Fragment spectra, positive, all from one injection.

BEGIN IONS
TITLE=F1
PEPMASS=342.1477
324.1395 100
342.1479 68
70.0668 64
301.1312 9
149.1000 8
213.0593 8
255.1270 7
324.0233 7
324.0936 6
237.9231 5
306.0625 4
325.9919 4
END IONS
Neutral losses: H2O to 324.1395. Formula candidates: C23H20NO2+ (score 0.73, explains 48%). If right, neutral C23H19NO2, [M+H]+. Assuming C23H20NO2+: assigned ions: 324.1395 C23H18NO+, 70.0668 C4H8N+. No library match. tR 16.5 min.

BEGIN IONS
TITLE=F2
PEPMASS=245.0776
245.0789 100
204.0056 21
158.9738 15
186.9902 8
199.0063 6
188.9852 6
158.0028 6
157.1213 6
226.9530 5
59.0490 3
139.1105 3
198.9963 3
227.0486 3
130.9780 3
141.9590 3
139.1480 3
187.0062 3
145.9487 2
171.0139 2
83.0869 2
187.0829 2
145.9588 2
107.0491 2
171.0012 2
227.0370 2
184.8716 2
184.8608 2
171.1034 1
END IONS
Fragments with one fitting formula: 83.0869 C6H11+, 59.0490 C3H7O+. No confident formula. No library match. tR 16.9 min.

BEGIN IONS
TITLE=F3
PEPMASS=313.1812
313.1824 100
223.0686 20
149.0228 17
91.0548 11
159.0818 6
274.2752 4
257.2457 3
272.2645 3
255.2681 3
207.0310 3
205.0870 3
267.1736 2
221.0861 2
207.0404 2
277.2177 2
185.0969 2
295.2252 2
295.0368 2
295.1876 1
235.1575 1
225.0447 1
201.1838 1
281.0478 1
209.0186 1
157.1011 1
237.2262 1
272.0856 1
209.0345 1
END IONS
Ion C20H25O3+, likely [M+H]+ of C20H24O3; structure open. Estimated probability 0.85. tR 17.0 min.
Peak formulas, by exact mass: 91.0548 C7H7+; 149.0228 C8H5O3+; 157.1011 C12H13+; 159.0818 C11H11O+; 185.0969 C13H13O+; 205.0870 C12H13O3+; 267.1736 C19H23O+; 313.1824 C20H25O3+ (precursor)

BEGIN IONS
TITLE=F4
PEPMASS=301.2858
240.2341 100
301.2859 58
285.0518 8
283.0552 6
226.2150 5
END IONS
Ion C17H37N2O2+, likely [M+H]+ of C17H36N2O2; structure open. Estimated probability 0.78. tR 17.0 min.
Possible structures for C17H36N2O2 [M+H]+ (probability): 0.49 lauramidopropyl dimethylamine oxide, CCCCCCCCCCCC(=O)NCCC[N+](C)(C)[O-]; 0.51 something else
Peak formulas, by exact mass: 240.2341 C15H30NO+; 301.2859 C17H37N2O2+ (precursor)

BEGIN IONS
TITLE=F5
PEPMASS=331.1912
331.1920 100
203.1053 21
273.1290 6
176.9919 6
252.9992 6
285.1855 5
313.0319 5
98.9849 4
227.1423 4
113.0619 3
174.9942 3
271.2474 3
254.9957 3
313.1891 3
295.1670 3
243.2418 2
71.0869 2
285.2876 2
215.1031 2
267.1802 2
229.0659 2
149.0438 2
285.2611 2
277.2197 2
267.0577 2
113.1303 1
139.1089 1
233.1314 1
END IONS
Best ion formula, uncertain: C20H27O4+. tR 17.0 min.

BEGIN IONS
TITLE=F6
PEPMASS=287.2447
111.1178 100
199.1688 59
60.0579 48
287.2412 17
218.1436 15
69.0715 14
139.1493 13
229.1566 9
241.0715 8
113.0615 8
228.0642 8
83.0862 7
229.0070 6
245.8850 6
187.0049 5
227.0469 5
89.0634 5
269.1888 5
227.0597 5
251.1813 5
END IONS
Fragments with one fitting formula: 139.1493 C10H19+, 111.1178 C8H15+, 83.0862 C6H11+, 69.0715 C5H9+. Formula candidates: C14H31N4O2+ (score 0.16, explains 53%). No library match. tR 17.2 min.

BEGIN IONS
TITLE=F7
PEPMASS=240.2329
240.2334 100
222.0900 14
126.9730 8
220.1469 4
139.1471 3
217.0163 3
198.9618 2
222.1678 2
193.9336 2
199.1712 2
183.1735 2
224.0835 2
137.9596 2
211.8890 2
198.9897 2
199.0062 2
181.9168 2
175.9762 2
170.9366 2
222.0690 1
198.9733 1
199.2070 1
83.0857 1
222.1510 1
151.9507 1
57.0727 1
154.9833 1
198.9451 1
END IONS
Fragments with one fitting formula: 83.0857 C6H11+. No confident formula. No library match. tR 17.3 min.

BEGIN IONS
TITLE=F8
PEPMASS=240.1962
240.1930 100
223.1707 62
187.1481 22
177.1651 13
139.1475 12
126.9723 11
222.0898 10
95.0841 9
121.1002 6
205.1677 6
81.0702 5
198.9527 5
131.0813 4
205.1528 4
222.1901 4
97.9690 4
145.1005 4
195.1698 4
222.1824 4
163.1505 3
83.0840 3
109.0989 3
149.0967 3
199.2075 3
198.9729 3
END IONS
Neutral losses: NH3 to 223.1707. Formula candidates: C14H26NO2+ (score 0.92, explains 43%). If right, neutral C14H25NO2, [M+H]+. Assuming C14H26NO2+: main product ions: 223.1707 C14H23O2+, 187.1481 C14H19+, 177.1651 C13H21+, 145.1005 C11H13+, 139.1475 C10H19+, 81.0702 C6H9+. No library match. tR 17.5 min.

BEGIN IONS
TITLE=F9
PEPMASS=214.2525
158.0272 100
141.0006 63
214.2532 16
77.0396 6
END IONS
Best ion formula, uncertain: C14H32N+. Some main peaks are unassigned, so the spectrum may be mixed. tR 17.5 min.

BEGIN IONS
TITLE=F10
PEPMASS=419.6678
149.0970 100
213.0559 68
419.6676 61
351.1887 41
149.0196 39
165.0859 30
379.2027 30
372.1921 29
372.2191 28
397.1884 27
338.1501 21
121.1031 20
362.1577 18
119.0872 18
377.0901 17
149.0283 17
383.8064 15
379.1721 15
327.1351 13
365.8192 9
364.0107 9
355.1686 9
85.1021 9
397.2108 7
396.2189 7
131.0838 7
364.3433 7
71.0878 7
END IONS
Fragments with one fitting formula: 121.1031 C9H13+, 119.0872 C9H11+, 85.1021 C6H13+. No confident formula. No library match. tR 17.7 min.

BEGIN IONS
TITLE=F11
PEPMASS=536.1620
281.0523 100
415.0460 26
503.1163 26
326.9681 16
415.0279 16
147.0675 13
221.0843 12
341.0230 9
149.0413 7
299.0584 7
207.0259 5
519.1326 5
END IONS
Reads as siloxane background ion. Estimated probability 0.95. tR 17.8 min.

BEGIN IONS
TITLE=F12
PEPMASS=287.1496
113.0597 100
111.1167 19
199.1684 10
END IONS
Tentatively C=C(C)C(=O)OCCOCCOCCOC(=O)C(=C)C (C14H22O6, [M+H]+). Estimated probability 0.63. tR 17.9 min.
Possible structures for C14H22O6 [M+H]+ (probability): 0.63 C=C(C)C(=O)OCCOCCOCCOC(=O)C(=C)C; 0.37 something else
Peak formulas, by exact mass: 111.1167 C8H15+; 113.0597 C6H9O2+

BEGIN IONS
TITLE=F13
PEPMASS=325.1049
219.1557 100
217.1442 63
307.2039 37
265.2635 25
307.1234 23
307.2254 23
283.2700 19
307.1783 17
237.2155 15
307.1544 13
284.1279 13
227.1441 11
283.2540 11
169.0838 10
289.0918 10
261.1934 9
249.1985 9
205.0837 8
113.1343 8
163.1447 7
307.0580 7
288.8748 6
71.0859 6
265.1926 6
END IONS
Fragments with one fitting formula: 113.1343 C8H17+, 71.0859 C5H11+. No confident formula. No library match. tR 17.9 min.

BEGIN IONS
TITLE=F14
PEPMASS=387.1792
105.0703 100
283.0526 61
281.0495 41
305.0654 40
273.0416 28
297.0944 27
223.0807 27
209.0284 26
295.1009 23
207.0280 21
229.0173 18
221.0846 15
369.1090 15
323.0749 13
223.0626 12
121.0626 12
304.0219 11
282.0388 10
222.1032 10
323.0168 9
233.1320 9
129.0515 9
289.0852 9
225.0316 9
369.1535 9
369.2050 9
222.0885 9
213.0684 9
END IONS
Ion formula C22H27O6+; adduct and structure open. A better scan would help confirm this. Some main peaks are unassigned, so the spectrum may be mixed. tR 17.9 min.

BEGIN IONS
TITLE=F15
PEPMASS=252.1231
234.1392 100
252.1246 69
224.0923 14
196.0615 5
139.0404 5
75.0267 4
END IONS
Best ion formula, uncertain: C13H18NO4+. Some main peaks are unassigned, so the spectrum may be mixed. tR 18.0 min.

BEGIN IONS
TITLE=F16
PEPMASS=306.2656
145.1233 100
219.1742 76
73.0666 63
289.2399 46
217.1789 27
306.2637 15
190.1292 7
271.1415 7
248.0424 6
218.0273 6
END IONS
Best ion formula, uncertain: C16H36NO4+. Another ion of the same compound would help confirm this. tR 18.0 min.

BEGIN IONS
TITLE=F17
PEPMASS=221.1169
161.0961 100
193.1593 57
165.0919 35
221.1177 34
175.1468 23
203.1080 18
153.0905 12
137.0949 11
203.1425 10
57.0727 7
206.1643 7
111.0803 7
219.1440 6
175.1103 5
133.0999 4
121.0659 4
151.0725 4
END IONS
Neutral losses: H2O to 203.1080, C2H4O2 to 161.0961. No confident formula. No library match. tR 18.0 min.

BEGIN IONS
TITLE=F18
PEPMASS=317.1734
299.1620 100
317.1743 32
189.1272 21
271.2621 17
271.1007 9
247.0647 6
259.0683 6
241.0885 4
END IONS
Best ion formula, uncertain: C17H26NaO4+. Estimated probability 0.61. tR 18.0 min.
Peak formulas, by exact mass: 299.1620 C17H24NaO3+; 317.1743 C17H26NaO4+ (precursor)

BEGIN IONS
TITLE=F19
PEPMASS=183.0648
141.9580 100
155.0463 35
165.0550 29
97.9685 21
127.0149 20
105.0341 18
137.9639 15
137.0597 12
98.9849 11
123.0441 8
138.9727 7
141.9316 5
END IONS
Best ion formula, uncertain: C7H12NaO4+. tR 18.0 min.

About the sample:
Instrument: TripleTOF 5600
Study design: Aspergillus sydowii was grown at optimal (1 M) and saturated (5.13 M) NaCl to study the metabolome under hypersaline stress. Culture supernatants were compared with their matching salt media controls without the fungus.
Sample: run type: blank; method: TripleTOF 5600+ positive, Phenyl-Hexyl nanoLC
Title: Untargeted Metabolomics of cell-free extracts from Aspergillus sydowii grown under low- and high-salt conditions
Keywords: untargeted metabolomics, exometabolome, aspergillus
